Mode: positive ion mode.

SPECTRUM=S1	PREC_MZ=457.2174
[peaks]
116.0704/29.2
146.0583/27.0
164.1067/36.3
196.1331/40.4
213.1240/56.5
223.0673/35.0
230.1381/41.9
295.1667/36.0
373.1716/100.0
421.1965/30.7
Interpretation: Precursor loses 2 H2O to 421.1965, C6H10O5 to 295.1667. Fragments with one fitting formula: 116.0704 C5H10NO2+. RT 1.5 min.

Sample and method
Listed for the study as a whole: Homo sapiens, Rattus norvegicus
Mass spectrometer: maXis
Preparation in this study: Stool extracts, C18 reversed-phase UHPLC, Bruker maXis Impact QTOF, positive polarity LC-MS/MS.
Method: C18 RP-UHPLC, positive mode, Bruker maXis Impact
Material: stool
Dataset: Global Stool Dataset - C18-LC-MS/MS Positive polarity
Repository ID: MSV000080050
